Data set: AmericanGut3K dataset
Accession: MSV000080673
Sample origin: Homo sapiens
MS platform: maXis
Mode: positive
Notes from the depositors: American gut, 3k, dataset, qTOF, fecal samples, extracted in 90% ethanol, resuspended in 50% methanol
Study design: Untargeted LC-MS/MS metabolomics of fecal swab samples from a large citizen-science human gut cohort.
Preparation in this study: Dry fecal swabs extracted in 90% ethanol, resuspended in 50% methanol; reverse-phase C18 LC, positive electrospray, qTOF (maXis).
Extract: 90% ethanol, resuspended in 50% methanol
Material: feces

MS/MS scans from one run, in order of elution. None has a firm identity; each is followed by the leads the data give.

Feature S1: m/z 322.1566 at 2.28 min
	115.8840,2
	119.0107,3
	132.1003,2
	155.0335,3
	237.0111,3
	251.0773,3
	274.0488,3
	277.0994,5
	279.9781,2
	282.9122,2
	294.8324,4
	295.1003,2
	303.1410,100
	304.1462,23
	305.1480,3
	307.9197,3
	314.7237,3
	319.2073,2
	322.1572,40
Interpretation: Ion formula probably C19H20N3O2+. This scan alone may not settle the call.

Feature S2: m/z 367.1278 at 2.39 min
	121.0850,5
	161.0679,4
	163.0315,11
	164.9754,4
	169.1377,4
	207.0596,6
	208.0616,3
	232.9286,4
	233.0697,14 (C15H9N2O+ loss of C5H10O4)
	234.0839,8
	250.0694,4 (C12H12NO5+ loss of C8H7N)
	251.0830,8
	259.0890,6
	266.1024,4
	276.8747,4
	277.0898,13
	278.1035,3
	283.0307,5
	285.0451,5
	292.0942,4
	316.8740,4
	318.1374,4
	321.1229,100 (C19H17N2O3+ loss of CH2O2)
	322.1269,17
	323.1280,5
	324.1324,5
	335.0799,4
	365.1881,14
Interpretation: Ion formula probably C20H19N2O5+. This scan alone may not settle the call.

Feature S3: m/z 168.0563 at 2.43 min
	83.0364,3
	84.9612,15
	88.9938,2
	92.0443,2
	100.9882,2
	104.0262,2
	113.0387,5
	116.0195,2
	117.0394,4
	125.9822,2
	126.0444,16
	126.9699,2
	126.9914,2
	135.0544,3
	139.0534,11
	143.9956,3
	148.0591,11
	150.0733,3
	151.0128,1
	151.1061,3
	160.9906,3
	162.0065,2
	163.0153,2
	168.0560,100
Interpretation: Mass differences fit C2H2O to 126.0444. By mass alone: 113.0387 C9H5+. Formula: undetermined. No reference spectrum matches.

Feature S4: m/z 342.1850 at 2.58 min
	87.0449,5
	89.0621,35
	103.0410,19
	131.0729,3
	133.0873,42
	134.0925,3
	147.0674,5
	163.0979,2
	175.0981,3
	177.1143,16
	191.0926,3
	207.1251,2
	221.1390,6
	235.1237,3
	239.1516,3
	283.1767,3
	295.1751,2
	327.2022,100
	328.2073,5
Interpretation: Reads as magnesium adduct ion (MgC18H28N3S+).

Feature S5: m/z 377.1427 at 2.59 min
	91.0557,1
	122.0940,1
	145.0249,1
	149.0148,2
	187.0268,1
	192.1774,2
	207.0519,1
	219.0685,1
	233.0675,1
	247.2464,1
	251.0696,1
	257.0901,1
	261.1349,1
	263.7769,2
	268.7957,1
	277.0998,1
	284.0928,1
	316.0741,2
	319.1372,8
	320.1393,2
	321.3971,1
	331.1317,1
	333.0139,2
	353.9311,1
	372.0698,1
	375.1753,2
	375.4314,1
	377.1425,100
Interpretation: Ion formula probably C17H21N4O6+. This scan alone may not settle the call.

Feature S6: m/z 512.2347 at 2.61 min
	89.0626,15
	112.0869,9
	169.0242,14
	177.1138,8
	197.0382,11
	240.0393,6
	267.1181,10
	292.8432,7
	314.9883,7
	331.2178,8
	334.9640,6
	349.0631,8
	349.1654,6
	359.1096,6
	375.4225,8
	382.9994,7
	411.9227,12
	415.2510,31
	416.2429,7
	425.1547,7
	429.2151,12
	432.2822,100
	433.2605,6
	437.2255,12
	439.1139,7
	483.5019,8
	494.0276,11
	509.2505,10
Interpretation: Ion formula probably C18H42NO13S+. This scan alone may not settle the call.

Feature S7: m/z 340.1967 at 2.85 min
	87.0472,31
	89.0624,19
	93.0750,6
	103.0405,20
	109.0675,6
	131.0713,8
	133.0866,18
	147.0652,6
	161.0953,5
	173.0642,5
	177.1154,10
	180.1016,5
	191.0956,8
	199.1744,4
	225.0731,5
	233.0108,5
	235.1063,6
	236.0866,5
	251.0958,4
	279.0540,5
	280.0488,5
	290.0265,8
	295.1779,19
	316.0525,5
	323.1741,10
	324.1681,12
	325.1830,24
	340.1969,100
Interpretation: Ion formula probably C14H30NO8+.

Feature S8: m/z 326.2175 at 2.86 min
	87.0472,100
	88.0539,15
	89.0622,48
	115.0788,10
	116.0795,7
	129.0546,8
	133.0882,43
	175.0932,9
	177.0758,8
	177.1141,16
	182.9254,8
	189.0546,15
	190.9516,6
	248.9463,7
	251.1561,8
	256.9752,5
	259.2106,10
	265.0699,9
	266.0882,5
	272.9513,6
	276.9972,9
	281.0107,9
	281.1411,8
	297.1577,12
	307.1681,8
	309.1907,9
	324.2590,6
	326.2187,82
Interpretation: Ion formula probably C14H32NO7+. This scan alone may not settle the call. Some main peaks are unassigned, so the spectrum may be mixed.

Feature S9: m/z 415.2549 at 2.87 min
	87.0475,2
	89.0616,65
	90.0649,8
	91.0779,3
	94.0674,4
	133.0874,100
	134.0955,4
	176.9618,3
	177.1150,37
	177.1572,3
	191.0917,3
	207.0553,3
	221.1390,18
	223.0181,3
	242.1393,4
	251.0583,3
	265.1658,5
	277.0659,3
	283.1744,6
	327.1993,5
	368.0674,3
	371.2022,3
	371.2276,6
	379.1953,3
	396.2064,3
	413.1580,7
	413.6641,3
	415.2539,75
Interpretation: Ion formula probably C18H39O10+. This scan alone may not settle the call. Some main peaks are unassigned, so the spectrum may be mixed.

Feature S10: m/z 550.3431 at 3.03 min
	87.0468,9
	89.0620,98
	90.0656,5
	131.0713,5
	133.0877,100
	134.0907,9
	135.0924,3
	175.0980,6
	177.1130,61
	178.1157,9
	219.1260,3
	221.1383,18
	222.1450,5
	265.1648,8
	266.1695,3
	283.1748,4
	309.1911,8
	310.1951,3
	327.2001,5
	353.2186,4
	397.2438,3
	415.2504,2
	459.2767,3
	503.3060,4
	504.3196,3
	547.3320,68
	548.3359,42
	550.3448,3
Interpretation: Ion formula C23H52NO13+; adduct and structure open. This scan alone may not settle the call. Some main peaks are unassigned, so the spectrum may be mixed.

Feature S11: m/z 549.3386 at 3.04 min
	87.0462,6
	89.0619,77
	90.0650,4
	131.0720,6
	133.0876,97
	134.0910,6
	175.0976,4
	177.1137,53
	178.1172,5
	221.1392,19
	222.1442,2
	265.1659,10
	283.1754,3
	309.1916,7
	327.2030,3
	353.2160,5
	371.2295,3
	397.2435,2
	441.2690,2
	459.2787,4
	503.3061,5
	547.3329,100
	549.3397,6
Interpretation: Ion formula probably C24H51O13+. The selected precursor is its M+2 isotope peak.

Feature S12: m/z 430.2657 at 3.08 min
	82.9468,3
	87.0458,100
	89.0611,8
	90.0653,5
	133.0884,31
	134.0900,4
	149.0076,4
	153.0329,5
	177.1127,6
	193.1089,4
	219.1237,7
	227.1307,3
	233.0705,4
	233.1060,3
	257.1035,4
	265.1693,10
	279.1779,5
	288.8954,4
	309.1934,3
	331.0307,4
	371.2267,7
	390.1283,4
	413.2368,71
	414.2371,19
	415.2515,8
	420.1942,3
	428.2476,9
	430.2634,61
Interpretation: Ion formula C18H40NO10+; adduct and structure open.

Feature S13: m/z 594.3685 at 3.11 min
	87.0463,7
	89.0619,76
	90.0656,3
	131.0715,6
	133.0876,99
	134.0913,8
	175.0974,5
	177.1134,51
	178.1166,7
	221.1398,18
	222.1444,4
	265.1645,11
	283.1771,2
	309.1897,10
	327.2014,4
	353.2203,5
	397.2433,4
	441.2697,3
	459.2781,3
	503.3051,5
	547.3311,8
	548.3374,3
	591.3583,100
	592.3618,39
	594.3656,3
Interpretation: Ion formula probably C25H56NO14+. Some main peaks are unassigned, so the spectrum may be mixed.

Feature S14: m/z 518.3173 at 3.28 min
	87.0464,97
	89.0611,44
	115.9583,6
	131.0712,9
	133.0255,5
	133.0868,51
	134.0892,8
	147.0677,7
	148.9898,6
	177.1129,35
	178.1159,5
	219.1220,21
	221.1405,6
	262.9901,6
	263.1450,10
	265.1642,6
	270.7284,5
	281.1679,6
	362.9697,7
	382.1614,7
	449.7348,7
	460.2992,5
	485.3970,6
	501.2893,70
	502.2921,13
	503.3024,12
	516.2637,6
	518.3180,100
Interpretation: Ion formula probably C22H48NO12+. This scan alone may not settle the call.

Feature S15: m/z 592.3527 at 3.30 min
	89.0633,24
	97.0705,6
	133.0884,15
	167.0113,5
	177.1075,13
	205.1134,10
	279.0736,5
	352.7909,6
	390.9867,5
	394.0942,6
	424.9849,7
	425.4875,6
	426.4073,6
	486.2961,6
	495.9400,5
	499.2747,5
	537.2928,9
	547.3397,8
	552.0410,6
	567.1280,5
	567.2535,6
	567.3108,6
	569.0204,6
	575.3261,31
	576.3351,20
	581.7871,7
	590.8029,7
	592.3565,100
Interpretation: Ion formula probably C25H54NO14+. This scan alone may not settle the call.

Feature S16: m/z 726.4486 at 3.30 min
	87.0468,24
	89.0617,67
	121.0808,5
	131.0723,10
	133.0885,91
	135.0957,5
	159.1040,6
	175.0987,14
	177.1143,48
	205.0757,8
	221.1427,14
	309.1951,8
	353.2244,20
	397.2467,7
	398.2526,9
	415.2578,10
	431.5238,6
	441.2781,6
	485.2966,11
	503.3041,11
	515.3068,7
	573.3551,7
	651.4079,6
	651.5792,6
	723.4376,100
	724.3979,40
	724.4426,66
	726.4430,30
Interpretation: Ion formula probably C31H68NO17+. This scan alone may not settle the call. Some main peaks are unassigned, so the spectrum may be mixed.

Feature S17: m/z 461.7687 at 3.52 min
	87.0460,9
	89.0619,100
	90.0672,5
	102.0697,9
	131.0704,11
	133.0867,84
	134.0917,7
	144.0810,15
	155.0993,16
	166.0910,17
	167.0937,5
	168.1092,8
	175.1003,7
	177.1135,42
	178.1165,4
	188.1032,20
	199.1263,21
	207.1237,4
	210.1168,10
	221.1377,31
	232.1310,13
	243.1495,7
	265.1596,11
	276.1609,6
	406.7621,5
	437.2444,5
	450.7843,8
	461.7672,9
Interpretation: By mass alone: 144.0810 C10H10N+, 131.0704 C6H11O3+. Formula: undetermined. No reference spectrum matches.

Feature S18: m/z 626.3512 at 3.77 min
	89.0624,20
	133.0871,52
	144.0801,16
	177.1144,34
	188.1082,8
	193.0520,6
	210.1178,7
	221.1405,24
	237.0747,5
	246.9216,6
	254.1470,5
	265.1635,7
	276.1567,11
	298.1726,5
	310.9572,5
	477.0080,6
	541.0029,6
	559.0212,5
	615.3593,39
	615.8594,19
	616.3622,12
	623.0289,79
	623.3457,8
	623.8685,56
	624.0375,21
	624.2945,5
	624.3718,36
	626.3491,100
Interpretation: Ion formula probably C30H53NNaO11+. Another ion of the same compound would help confirm this. Some main peaks are unassigned, so the spectrum may be mixed.

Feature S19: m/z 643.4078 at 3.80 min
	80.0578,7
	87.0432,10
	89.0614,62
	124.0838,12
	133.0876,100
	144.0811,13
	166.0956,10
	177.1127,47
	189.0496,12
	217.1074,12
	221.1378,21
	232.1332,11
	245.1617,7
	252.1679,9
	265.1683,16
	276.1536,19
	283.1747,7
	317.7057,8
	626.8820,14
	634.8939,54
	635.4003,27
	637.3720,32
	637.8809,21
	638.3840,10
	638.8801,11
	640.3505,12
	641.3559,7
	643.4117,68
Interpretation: By mass alone: 144.0811 C10H10N+, 87.0432 C4H7O2+. Formula: undetermined. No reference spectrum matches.
